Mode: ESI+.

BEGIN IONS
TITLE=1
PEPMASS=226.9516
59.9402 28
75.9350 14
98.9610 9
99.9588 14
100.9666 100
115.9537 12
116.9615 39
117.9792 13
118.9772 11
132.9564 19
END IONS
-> Reads as inorganic or metal-containing ion. Elutes at 18.5 min.

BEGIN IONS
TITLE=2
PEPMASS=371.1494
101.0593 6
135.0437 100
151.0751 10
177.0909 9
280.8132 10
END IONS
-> C21H23O6+; most likely C21H22O6 as [M+H]+. No structure assigned. Elutes at 18.8 min.
Possible structures for C21H22O6 [M+H]+ (probability): 0.27 Kusunokinin, COc1ccc(CC2COC(=O)C2Cc2ccc3c(c2)OCO3)cc1OC; 0.15 Planinin, COc1ccc(C2OCC3C(c4ccc5c(c4)OCO5)OCC23)cc1OC; 0.58 something else
Peak formulas, by exact mass: 101.0593: C5H9O2+; 135.0437: C8H7O2+; 151.0751: C9H11O2+; 177.0909: C11H13O2+

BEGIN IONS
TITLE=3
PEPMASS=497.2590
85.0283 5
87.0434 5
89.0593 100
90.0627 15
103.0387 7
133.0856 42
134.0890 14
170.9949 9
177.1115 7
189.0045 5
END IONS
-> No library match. No formula scored well. Small ions: 133.0856 C6H13O3+, 103.0387 C4H7O3+, 89.0593 C4H9O2+, 87.0434 C4H7O2+, 85.0283 C4H5O2+. Often a marker: 133.0856 (polyethylene glycol unit), 89.0593 (polyethylene glycol unit); isomers are possible. Elutes at 16.8 min.

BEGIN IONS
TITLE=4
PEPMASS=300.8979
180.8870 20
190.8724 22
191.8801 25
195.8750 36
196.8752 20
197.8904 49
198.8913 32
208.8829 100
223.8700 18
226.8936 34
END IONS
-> Reads as inorganic or metal-containing ion. Elutes at 18.8 min.

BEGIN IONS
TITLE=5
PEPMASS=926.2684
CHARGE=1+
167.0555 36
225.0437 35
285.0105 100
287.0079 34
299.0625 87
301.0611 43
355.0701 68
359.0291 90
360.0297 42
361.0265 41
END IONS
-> Reads as siloxane background ion. Elutes at 17.2 min.

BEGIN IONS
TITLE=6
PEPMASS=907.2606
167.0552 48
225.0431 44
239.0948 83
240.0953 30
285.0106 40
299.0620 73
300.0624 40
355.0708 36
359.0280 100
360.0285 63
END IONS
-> Reads as siloxane background ion. Elutes at 16.0 min.

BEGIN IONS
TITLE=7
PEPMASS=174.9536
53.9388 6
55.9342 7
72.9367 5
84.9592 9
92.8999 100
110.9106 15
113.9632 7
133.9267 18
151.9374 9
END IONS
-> Reads as inorganic or metal-containing ion. Elutes at 18.6 min.

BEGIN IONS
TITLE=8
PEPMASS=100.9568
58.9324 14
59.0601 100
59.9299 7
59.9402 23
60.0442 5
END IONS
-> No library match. No formula scored well. Elutes at 18.5 min.

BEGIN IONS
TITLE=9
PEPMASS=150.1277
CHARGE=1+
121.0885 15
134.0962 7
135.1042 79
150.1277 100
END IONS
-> Ion formula C10H16N+; adduct and structure open. A better scan would help confirm this. Elutes at 17.7 min.
Peak formulas, by exact mass: 121.0885: C8H11N+•; 134.0962: C9H12N+ loss of CH4; 135.1042: C9H13N+•; 150.1277: C10H16N+ (precursor)

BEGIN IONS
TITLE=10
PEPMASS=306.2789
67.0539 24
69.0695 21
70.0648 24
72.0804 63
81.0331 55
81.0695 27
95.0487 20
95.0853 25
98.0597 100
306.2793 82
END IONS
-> Tentatively the lipid FA 16:2 amide of pyrrolidine (C20H35NO, [M+H]+). Elutes at 15.5 min.
Peak formulas, by exact mass: 67.0539: C5H7+; 69.0695: C5H9+; 70.0648: C4H8N+; 72.0804: C4H10N+; 81.0331: C5H5O+; 81.0695: C6H9+; 95.0487: C6H7O+; 95.0853: C7H11+; 98.0597: C5H8NO+; 306.2793: C20H36NO+ (precursor)

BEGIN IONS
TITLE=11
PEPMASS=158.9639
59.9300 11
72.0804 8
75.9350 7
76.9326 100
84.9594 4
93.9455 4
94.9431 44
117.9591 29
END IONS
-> Reads as inorganic or metal-containing ion. Elutes at 18.5 min.

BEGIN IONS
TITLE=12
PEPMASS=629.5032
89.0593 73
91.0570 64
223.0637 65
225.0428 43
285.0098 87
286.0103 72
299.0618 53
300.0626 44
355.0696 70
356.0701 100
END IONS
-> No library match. No formula scored well. Small ions: 89.0593 C4H9O2+. Often a marker: 89.0593 (polyethylene glycol unit); isomers are possible. Elutes at 16.1 min.

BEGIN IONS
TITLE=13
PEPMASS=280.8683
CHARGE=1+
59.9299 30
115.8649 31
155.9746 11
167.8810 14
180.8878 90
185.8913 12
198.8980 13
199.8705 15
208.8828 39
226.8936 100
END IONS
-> Reads as inorganic or metal-containing ion. Elutes at 19.3 min.

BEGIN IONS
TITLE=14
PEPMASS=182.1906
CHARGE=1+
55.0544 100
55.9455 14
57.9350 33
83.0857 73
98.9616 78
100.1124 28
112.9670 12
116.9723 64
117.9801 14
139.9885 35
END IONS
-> Ion formula C12H24N+; adduct and structure open. Much of the strong signal is not assigned to this ion. Elutes at 15.8 min.

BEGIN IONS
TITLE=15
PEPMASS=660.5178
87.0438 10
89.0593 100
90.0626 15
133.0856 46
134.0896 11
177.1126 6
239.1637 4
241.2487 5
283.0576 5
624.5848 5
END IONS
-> Ion formula probably C33H72NO11+. What was isolated is the M+2 isotope of that ion. Elutes at 15.4 min.

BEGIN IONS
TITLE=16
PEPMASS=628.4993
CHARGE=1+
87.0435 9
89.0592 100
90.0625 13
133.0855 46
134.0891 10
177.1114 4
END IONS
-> C32H70NO10+; most likely C32H66O10 as [M+NH4]+. No structure assigned. Likely class: Organooxygen compounds. Elutes at 17.2 min.
Possible structures for C32H66O10 [M+NH4]+ (probability): 0.15 CCCCCCCCCCCCCCOCCOCCOCCOCCOCCOCCOCCOCCOCCO; 0.04 CCCCCCCCCCCCC(C)OCCOCCOCCOCCOCCOCCOCCOCCOCCO (in silico); 0.81 something else
Peak formulas, by exact mass: 87.0435: C4H7O2+; 89.0592: C4H9O2+; 133.0855: C6H13O3+; 177.1114: C8H17O4+

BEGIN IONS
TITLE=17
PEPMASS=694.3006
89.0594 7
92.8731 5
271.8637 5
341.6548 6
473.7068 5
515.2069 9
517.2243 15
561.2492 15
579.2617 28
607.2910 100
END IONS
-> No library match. Ranked ion formulas (unconfirmed): C41H44NO9+ (76% of fragment height). Small ions: 89.0594 C4H9O2+. Elutes at 15.6 min.

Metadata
Species: Piper nigrum
Method: Orbitrap ID-X, LC-MS/MS
Study: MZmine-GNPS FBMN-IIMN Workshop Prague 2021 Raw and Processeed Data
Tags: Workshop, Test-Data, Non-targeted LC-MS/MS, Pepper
